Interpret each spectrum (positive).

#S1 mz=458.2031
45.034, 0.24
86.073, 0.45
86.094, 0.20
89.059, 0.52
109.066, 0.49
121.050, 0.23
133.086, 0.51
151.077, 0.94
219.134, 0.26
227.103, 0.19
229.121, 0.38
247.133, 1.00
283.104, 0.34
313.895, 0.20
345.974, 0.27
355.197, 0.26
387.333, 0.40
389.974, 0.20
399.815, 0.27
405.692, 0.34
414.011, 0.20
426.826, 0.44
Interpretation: Ion formula probably C21H32NO10+. RT = 6.1 min

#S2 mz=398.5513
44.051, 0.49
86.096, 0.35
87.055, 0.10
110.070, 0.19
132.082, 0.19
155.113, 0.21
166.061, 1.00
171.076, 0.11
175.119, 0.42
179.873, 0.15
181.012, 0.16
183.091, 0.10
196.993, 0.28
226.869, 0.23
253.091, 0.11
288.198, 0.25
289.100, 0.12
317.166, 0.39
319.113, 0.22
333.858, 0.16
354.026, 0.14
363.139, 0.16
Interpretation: By mass alone: 87.055 C3H7N2O+, 86.096 C5H12N+. Commonly read as 86.096 (leucine or isoleucine immonium), though other structures fit. RT = 6.1 min

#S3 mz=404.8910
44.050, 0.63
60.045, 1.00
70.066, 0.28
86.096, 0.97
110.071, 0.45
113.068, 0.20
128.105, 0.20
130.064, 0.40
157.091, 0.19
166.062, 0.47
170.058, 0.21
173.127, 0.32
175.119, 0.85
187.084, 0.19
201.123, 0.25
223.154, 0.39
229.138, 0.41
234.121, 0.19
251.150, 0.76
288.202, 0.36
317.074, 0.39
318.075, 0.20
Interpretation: By mass alone: 130.064 C9H8N+, 86.096 C5H12N+, 70.066 C4H8N+, 60.045 C2H6NO+, 44.050 C2H6N+. Commonly read as 130.064 (indole methylene), 86.096 (leucine or isoleucine immonium), 70.066 (proline immonium), though other structures fit. RT = 6.1 min

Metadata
Species: Homo sapiens
Instrument: 6545 Q-TOF LC/MS
Method: reversed-phase LC
Dose: 5 uL injection
Project: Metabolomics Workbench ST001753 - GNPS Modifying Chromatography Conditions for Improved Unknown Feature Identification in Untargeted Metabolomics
